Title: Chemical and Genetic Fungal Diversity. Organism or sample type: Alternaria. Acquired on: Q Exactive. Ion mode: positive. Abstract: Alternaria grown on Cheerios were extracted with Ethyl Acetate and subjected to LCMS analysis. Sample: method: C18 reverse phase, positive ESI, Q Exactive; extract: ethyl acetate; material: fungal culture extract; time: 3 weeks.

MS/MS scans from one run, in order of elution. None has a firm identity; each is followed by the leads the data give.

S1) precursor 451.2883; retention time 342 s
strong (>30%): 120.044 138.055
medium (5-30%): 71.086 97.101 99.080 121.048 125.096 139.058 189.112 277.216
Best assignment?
C25H40NO6+; most likely C25H39NO6 as [M+H]+. No structure assigned. What was isolated is the M+1 isotope of that ion.

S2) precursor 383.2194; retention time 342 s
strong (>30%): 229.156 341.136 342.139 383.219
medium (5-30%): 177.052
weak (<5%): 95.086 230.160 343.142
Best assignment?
C22H32NaO4+; most likely C22H32O4 as [M+Na]+. No structure assigned.

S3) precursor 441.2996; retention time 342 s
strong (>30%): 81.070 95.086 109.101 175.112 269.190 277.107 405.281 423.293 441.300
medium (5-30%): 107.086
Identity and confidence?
Ion formula C28H41O4+; adduct and structure open.
Assigned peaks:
- 81.070: C6H9+
- 95.086: C7H11+
- 107.086: C8H11+
- 109.101: C8H13+
- 175.112: C12H15O+
- 269.190: C19H25O+
- 441.300: precursor

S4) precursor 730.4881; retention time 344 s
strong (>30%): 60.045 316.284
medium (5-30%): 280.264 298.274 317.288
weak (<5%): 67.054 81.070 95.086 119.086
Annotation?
Ranked ion formulas (unconfirmed): C42H68NO9+ (score 0.51, explains 88%). If right, neutral C42H67NO9, [M+H]+. Assuming C42H68NO9+: assigned ions: 316.284 C18H38NO3+, 298.274 C18H36NO2+, 280.264 C18H34NO+, 60.045 C2H6NO+.

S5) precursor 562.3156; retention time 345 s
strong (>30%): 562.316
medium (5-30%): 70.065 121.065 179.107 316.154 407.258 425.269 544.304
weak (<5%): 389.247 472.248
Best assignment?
Losses from the precursor: H2O to 544.304. Ranked ion formulas (unconfirmed): C34H44NO6+ (score 0.80, explains 92%). Assuming C34H44NO6+: main product ions: 544.304 C34H42NO5+, 472.248 C30H34NO4+, 425.269 C27H37O4+, 407.258 C27H35O3+, 389.247 C27H33O2+, 316.154 C18H22NO4+, 179.107 C11H15O2+, 121.065 C8H9O+, 70.065 C4H8N+.

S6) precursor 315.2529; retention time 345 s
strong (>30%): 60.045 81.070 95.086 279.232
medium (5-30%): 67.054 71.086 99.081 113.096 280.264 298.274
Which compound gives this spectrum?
Ion formula C18H35O4+; adduct and structure open.
Assigned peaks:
- 67.054: C5H7+
- 71.086: C5H11+
- 81.070: C6H9+
- 95.086: C7H11+
- 99.081: C6H11O+
- 113.096: C7H13O+
- 279.232: C18H31O2+ loss of 2 H2O

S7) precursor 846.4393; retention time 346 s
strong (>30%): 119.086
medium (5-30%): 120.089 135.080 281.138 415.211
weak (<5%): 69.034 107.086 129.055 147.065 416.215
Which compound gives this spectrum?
Best ion formula, uncertain: C48H64NO12+. This ion alone may not settle the call.
Assigned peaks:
- 119.086: C9H11+
- 135.080: C9H11O+
- 281.138: C15H21O5+
- 415.211: C24H31O6+

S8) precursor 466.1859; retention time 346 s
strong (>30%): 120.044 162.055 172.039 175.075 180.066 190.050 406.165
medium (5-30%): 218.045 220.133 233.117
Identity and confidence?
C26H28NO7+; most likely C26H27NO7 as [M+H]+. No structure assigned.
Assigned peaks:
- 120.044: C7H6NO+
- 162.055: C9H8NO2+
- 172.039: C10H6NO2+
- 175.075: C11H11O2+
- 180.066: C9H10NO3+
- 190.050: C10H8NO3+
- 218.045: C11H8NO4+
- 220.133: C13H18NO2+
- 233.117: C14H17O3+
- 406.165: C24H24NO5+ loss of C2H4O2

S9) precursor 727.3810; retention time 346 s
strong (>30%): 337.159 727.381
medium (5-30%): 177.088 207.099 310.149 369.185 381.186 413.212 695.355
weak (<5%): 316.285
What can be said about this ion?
Best ion formula, uncertain: C27H52N12NaO10+.
Chance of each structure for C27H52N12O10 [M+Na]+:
- COCN(COC)c1nc(N(COC)COC)nc(N(COC)CN(COC)c2nc(N(COC)COC)nc(N(COC)COC)n2)n1, p=46%
- something else, p=54%
Assigned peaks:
- 310.149: C11H21N5NaO4+
- 316.285: C18H38NO3+
- 695.355: C26H48N12NaO9+ loss of CH4O
- 727.381: precursor

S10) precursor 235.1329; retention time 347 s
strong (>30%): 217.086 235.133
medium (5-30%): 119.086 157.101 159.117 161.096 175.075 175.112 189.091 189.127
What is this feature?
Ion formula C14H19O3+; adduct and structure open.
Assigned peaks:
- 119.086: C9H11+
- 157.101: C12H13+ loss of C2H6O3
- 159.117: C12H15+ loss of C2H4O3
- 161.096: C11H13O+ loss of C3H6O2
- 175.075: C11H11O2+ loss of C3H8O
- 175.112: C12H15O+ loss of C2H4O2
- 189.091: C12H13O2+ loss of C2H6O
- 189.127: C13H17O+ loss of CH2O2
- 235.133: precursor

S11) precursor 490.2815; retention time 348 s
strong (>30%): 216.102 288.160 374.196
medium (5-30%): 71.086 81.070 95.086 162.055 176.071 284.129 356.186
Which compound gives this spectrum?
Best ion formula, uncertain: C27H40NO7+. A better scan would help confirm this.
Assigned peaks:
- 71.086: C5H11+
- 81.070: C6H9+
- 95.086: C7H11+
- 162.055: C9H8NO2+
- 176.071: C10H10NO2+
- 216.102: C13H14NO2+
- 284.129: C17H18NO3+
- 288.160: C17H22NO3+
- 356.186: C21H26NO4+
- 374.196: C21H28NO5+

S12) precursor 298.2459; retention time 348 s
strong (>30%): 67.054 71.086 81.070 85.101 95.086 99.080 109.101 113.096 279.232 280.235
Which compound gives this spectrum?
Ion formula C18H33O3+; adduct and structure open. What was isolated is the M+1 isotope of that ion.

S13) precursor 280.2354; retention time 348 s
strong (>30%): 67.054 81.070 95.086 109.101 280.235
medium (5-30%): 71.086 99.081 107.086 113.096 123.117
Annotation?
Ion formula C18H31O2+; adduct and structure open. Likely class: Fatty Acyls. What was isolated is the M+1 isotope of that ion.

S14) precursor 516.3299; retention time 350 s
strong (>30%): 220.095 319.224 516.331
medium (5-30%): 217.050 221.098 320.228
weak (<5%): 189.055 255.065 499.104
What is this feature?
C28H47NNaO6+; most likely C28H47NO6 as [M+Na]+. No structure assigned.
Assigned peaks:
- 189.055: C11H9O3+
- 217.050: C12H9O4+
- 220.095: C10H15NNaO3+
- 319.224: C18H32NaO3+
- 516.331: precursor

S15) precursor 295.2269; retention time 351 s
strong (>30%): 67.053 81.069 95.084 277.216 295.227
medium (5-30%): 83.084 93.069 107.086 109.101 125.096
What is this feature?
Ion formula C18H31O3+; adduct and structure open. Likely class: Fatty Acyls. A better scan would help confirm this.
Assigned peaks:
- 67.053: C5H7+
- 107.086: C8H11+
- 109.101: C8H13+
- 125.096: C8H13O+
- 277.216: C18H29O2+ loss of H2O
- 295.227: precursor
